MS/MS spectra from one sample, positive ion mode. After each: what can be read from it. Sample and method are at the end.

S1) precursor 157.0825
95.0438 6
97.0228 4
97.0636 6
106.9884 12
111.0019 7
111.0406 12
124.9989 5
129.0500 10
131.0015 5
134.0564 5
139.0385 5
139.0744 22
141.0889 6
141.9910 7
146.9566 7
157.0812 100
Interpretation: Ion formula probably C6H14NaO3+. This spectrum alone may not be enough to confirm it. Observed at 0.7 min.

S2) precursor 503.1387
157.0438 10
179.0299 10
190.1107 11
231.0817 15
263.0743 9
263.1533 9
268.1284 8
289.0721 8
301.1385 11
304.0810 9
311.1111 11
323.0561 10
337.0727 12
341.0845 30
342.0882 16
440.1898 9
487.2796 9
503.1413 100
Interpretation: Precursor loses C6H10O5 to 341.0845, C12H20O10 to 179.0299. No formula scored well. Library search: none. Observed at 0.5 min.

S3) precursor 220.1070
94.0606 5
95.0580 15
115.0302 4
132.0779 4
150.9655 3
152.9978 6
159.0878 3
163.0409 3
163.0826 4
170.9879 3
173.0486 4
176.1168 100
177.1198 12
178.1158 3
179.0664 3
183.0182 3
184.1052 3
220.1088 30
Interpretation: Precursor loses CO2 to 176.1168. Formula candidates: C11H14N3O2+ (41% of fragment height). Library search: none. Observed at 0.7 min.

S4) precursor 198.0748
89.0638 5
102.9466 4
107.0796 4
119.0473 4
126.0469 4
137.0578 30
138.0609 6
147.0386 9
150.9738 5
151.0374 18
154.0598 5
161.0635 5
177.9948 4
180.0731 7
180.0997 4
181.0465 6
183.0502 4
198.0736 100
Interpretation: Composition C9H12NO4+; not identified further. A better scan would help confirm this. Observed at 0.5 min.

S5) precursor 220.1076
87.0774 14
95.0566 25
105.0274 7
120.0706 8
123.0441 8 C7H7O2+ loss of C4H7N3
132.0751 12 C4H10N3O2+ loss of C7H4
133.0188 6
134.0594 6 C8H8NO+ loss of C3H6N2O
141.0892 6
142.0719 7
149.0563 6
162.9664 6
174.0715 6
176.1164 100 C10H14N3+ loss of CO2
177.1283 7
185.0444 5
207.0513 7
220.1090 25 precursor
Interpretation: Ion formula probably C11H14N3O2+. This spectrum alone may not be enough to confirm it. Observed at 0.7 min.

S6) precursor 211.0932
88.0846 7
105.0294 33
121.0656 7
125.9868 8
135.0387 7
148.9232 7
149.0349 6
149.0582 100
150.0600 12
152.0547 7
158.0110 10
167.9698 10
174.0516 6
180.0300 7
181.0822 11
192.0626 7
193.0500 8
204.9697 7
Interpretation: Ion formula probably C9H16NaO4+. A better scan would help confirm this. Observed at 0.8 min.

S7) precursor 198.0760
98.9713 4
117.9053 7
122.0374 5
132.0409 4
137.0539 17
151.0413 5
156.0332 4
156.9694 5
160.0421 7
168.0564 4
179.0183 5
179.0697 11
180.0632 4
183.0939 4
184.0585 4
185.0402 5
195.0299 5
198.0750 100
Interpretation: Ion formula probably C9H12NO4+. Observed at 0.4 min.

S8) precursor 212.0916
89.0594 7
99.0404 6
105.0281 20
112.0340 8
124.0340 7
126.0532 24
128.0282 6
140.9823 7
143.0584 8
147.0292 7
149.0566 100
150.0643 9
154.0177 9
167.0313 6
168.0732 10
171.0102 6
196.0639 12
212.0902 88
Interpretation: Ion formula probably C10H14NO4+. A better scan would help confirm this. Observed at 0.5 min.

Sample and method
Sample origin: Homo sapiens
Mass spectrometer: maXis
Study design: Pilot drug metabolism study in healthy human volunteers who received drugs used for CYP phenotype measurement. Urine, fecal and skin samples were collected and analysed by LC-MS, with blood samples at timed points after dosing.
Material: skin
Clinical group: healthy
Dataset: DrugMetabolism
Keywords: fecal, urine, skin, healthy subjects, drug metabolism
